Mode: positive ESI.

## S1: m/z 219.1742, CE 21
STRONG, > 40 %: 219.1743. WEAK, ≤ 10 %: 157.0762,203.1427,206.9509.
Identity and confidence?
Best ion formula, uncertain: C15H23O+. Elutes at 1613 s.

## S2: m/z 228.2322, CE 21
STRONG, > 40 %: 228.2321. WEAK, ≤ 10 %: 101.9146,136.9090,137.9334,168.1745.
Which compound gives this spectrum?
Likely formula C14H29NO ([M+H]+, ion C14H30NO+). Estimated probability 0.75. Elutes at 1612 s.
Peak formulas, by exact mass: 228.2321 = precursor; 168.1745 = C11H22N+ (C3H8O lost)

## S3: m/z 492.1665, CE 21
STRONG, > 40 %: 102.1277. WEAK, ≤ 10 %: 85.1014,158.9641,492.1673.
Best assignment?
Formula candidates: C27H26NO8+ (score 0.14, explains 69%). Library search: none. The spectrum may be mixed. Elutes at 1621 s.

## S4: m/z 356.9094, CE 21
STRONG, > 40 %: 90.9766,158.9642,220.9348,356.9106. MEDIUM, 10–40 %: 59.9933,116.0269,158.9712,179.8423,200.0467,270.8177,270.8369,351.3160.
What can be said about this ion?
Reads as inorganic or metal-containing ion. Estimated probability 0.80. Elutes at 1620 s.

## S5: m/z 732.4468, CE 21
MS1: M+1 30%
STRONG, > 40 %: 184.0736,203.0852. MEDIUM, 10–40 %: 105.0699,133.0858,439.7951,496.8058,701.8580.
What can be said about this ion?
No formula scored well. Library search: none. Elutes at 1612 s.

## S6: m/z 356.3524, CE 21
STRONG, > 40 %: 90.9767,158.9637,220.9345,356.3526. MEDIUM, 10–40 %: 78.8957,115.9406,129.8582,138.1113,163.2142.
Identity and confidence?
Ion formula C22H46NO2+; adduct and structure open. Another ion of the same compound would help confirm this. Much of the strong signal is not assigned to this ion. The spectrum may be mixed. Elutes at 1614 s.

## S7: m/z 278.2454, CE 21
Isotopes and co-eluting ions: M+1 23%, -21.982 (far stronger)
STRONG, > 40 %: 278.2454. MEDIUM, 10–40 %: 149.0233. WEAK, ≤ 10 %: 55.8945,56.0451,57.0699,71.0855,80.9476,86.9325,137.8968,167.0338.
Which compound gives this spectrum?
No formula scored well. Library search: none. Elutes at 1622 s.

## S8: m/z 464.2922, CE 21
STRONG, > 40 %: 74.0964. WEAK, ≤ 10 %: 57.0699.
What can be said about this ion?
Formula candidates: C26H43NO4P+ (score 0.42, explains 93%). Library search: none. The spectrum may be mixed. Elutes at 1618 s.

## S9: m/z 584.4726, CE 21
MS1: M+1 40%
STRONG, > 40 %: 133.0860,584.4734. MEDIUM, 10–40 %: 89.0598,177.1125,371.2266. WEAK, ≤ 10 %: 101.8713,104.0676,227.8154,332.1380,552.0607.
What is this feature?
Tentatively CCCCCCCCCCCCCCOCCOCCOCCOCCOCCOCCOCCOCCO or a related isomer (C30H62O9, [M+NH4]+). Likely class: Organooxygen compounds. Estimated probability 0.52. Elutes at 1611 s.
Candidates for C30H62O9 [M+NH4]+, with the chance of each: 0.50 CCCCCCCCCCCCCCOCCOCCOCCOCCOCCOCCOCCOCCO; 0.50 other
Peak formulas, by exact mass: 584.4734 = precursor; 371.2266 = C16H35O9+; 177.1125 = C8H17O4+; 133.0860 = C6H13O3+; 89.0598 = C4H9O2+

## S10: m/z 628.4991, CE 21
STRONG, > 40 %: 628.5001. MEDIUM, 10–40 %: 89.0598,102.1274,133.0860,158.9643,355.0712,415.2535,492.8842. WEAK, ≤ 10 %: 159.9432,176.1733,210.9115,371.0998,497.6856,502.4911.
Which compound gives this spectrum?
Best ion formula, uncertain: C32H70NO10+. Elutes at 1615 s.

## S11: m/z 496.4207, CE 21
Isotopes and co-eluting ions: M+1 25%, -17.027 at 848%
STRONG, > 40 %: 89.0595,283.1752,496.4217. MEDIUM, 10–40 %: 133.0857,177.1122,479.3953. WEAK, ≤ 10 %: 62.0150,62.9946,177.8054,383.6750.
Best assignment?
Likely formula C26H54O7 ([M+NH4]+, ion C26H58NO7+). Estimated probability 0.88. Elutes at 1619 s.
Candidates for C26H54O7 [M+NH4]+, with the chance of each: 0.30 3,6,9,12,15,18-Hexaoxadotriacontan-1-ol, CCCCCCCCCCCCCCOCCOCCOCCOCCOCCOCCO; 0.07 CCCCCCCCCCCCC(C)OCCOCCOCCOCCOCCOCCO (in silico); 0.63 other
Peak formulas, by exact mass: 496.4217 = precursor; 479.3953 = C26H55O7+ (NH3 lost); 283.1752 = C12H27O7+

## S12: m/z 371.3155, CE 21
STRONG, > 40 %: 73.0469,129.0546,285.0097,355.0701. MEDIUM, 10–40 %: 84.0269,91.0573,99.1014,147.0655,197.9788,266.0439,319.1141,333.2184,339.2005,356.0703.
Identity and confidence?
Reads as siloxane background ion. Estimated probability 0.95. Elutes at 1611 s.

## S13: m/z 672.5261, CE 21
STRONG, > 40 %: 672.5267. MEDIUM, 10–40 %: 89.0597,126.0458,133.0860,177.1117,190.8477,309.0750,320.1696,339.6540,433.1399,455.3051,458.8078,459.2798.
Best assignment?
Ion formula C34H74NO11+; adduct and structure open. Likely class: Organooxygen compounds. This scan alone may not settle the call. Estimated probability 0.96. Elutes at 1614 s.
Peak formulas, by exact mass: 672.5267 = precursor; 459.2798 = C20H43O11+; 320.1696 = C14H26NO7+; 177.1117 = C8H17O4+; 133.0860 = C6H13O3+; 126.0458 = C10H6+•; 89.0597 = C4H9O2+

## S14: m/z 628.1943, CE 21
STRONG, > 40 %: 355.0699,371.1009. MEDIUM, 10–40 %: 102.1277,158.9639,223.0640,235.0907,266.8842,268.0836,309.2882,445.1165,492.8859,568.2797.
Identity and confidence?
Reads as siloxane background ion. Estimated probability 0.95. The spectrum may be mixed. Elutes at 1621 s.

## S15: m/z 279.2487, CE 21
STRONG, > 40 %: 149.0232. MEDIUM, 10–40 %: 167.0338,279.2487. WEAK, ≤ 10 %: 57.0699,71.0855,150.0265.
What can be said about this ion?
No formula scored well. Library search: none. The spectrum may be mixed. Elutes at 1618 s.

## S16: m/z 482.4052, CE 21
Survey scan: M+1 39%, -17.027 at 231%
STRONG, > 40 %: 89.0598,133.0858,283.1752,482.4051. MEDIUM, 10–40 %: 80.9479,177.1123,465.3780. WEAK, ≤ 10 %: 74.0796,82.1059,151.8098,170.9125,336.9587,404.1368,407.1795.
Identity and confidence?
Likely formula C25H52O7 ([M+NH4]+, ion C25H56NO7+). Likely class: Organooxygen compounds. Estimated probability 0.89. Elutes at 1615 s.
Candidates for C25H52O7 [M+NH4]+, with the chance of each: 0.28 CCCCCCCCCCCCCOCCOCCOCCOCCOCCOCCO; 0.06 CCCCCCCCCCCC(C)OCCOCCOCCOCCOCCOCCO (in silico); 0.66 other
Peak formulas, by exact mass: 482.4051 = precursor; 465.3780 = C25H53O7+ (NH3 lost); 283.1752 = C12H27O7+

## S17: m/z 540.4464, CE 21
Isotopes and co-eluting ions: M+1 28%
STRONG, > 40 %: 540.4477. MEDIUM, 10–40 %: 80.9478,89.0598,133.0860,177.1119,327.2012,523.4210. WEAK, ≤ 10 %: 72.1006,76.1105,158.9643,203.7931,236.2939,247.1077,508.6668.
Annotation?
Tentatively CCCCCCCCCCCCCCOCCOCCOCCOCCOCCOCCOCCO or a related isomer (C28H58O8, [M+NH4]+). Likely class: Organooxygen compounds. Estimated probability 0.51. Elutes at 1619 s.
Candidates for C28H58O8 [M+NH4]+, with the chance of each: 0.45 CCCCCCCCCCCCCCOCCOCCOCCOCCOCCOCCOCCO; 0.55 other
Peak formulas, by exact mass: 540.4477 = precursor; 523.4210 = C28H59O8+ (NH3 lost); 327.2012 = C14H31O8+

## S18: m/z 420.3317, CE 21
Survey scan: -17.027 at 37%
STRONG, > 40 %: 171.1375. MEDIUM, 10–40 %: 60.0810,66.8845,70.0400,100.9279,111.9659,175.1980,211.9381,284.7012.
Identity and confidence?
Ion formula C22H46NO6+; adduct and structure open. This scan alone may not settle the call. Estimated probability 0.95. Elutes at 1615 s.
Candidates for C22H42O6 [M+NH4]+, with the chance of each: 0.12 Triethylene glycol bis(2-ethylhexanoate), CCCCC(CC)C(=O)OCCOCCOCCOC(=O)C(CC)CCCC; 0.88 other
Peak formulas, by exact mass: 171.1375 = C10H19O2+; 60.0810 = C3H10N+

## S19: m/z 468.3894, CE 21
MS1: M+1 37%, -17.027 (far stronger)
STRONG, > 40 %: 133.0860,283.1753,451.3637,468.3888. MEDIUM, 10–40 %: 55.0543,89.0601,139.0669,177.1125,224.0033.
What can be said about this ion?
Tentatively Hexaethylene glycol monododecyl ether, CCCCCCCCCCCCOCCOCCOCCOCCOCCOCCO or a related isomer (C24H50O7, [M+NH4]+). Likely class: Organooxygen compounds. Estimated probability 0.51. Elutes at 1612 s.
Candidates for C24H50O7 [M+NH4]+, with the chance of each: 0.45 Hexaethylene glycol monododecyl ether, CCCCCCCCCCCCOCCOCCOCCOCCOCCOCCO; 0.04 CCCCCCCCCCC(C)OCCOCCOCCOCCOCCOCCO (in silico); 0.03 CCCCCCCC(CCCC)OCCOCCOCCOCCOCCOCCO; 0.48 other
Peak formulas, by exact mass: 468.3888 = precursor; 451.3637 = C24H51O7+ (NH3 lost); 283.1753 = C12H27O7+; 55.0543 = C4H7+

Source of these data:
Species: Homo sapiens; human cytomegalovirus
Acquired on: Thermo Orbitrap Exploris 240
Time: 72 hours post infection
Strain: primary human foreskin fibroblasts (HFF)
Dose: 100 ug/mL
Material: cultured primary fibroblast cells
Treatment: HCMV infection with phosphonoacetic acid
Method: positive mode, reversed phase C18
Dataset: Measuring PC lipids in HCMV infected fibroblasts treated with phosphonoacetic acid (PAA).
